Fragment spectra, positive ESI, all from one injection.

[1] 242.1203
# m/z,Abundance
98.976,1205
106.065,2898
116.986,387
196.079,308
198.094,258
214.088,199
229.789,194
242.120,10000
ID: Neutral losses: C2H6O to 196.079. Small ions: 106.065 C7H8N+. Retention 11.3 min.

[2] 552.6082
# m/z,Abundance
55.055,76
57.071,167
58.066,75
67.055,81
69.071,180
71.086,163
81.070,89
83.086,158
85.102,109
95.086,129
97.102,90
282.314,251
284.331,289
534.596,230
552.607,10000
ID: Ion C37H78NO+, likely [M+H]+ of C37H77NO; structure open. Retention 10.2 min.
Ranked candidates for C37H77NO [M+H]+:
- CCCCCCCCCCCCCCCCCCN(C)CC(O)CCCCCCCCCCCCCCCC (in silico) (12%)
- none of these (88%)
Fragment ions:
- 552.607 = C37H78NO+ precursor
- 97.102 = C7H13+
- 95.086 = C7H11+
- 85.102 = C6H13+
- 83.086 = C6H11+
- 81.070 = C6H9+
- 71.086 = C5H11+
- 69.071 = C5H9+
- 67.055 = C5H7+
- 58.066 = C3H8N+
- 57.071 = C4H9+
- 55.055 = C4H7+

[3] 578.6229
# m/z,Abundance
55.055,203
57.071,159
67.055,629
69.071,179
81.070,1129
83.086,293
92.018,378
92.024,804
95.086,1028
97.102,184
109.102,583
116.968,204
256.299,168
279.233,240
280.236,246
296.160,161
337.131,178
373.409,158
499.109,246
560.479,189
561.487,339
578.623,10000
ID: Tentative composition C39H80NO+. Retention 11.8 min.
Fragment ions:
- 578.623 = C39H80NO+ precursor
- 109.102 = C8H13+
- 97.102 = C7H13+
- 95.086 = C7H11+
- 83.086 = C6H11+
- 81.070 = C6H9+
- 69.071 = C5H9+
- 67.055 = C5H7+
- 57.071 = C4H9+
- 55.055 = C4H7+

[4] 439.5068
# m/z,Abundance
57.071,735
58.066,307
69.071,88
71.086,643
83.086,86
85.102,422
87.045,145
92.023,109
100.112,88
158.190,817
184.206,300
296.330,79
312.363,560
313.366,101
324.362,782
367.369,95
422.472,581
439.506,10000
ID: Tentative composition C30H64N+. The selected precursor is its M+1 isotope peak. Retention 10.9 min.

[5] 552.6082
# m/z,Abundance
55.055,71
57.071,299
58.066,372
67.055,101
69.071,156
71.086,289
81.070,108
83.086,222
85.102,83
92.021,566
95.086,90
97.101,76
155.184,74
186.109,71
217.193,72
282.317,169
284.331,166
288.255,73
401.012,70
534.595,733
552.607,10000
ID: Ion C37H78NO+, likely [M+H]+ of C37H77NO; structure open. Retention 11.4 min.
Ranked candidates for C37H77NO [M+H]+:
- CCCCCCCCCCCCCCCCCCN(C)CC(O)CCCCCCCCCCCCCCCC (in silico) (12%)
- none of these (88%)
Fragment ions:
- 552.607 = C37H78NO+ precursor
- 284.331 = C19H42N+
- 282.317 = C19H40N+
- 97.101 = C7H13+
- 95.086 = C7H11+
- 85.102 = C6H13+
- 83.086 = C6H11+
- 81.070 = C6H9+
- 71.086 = C5H11+
- 69.071 = C5H9+
- 67.055 = C5H7+
- 58.066 = C3H8N+
- 57.071 = C4H9+
- 55.055 = C4H7+

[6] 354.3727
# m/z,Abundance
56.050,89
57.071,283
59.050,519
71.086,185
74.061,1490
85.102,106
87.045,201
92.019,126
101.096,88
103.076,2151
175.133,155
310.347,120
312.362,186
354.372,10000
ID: Small ions: 103.076 C5H11O2+, 87.045 C4H7O2+, 74.061 C3H8NO+, 71.086 C5H11+. Retention 12.0 min.

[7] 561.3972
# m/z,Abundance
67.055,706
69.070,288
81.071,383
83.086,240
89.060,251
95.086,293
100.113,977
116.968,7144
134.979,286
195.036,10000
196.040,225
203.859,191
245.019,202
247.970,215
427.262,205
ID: Small ions: 100.113 C6H14N+, 67.055 C5H7+. Retention 11.7 min.

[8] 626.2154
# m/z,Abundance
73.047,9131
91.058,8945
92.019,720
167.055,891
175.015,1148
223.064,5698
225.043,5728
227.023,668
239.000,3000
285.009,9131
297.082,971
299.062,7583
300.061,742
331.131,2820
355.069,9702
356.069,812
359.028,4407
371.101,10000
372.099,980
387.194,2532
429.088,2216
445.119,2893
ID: Likely siloxane background ion. Retention 11.5 min.

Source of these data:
Organism: Homo sapiens
MS platform: Q-Exactive MS
Study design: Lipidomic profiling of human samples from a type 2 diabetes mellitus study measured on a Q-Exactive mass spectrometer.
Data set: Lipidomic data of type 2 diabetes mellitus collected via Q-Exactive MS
Keywords: metabolomics
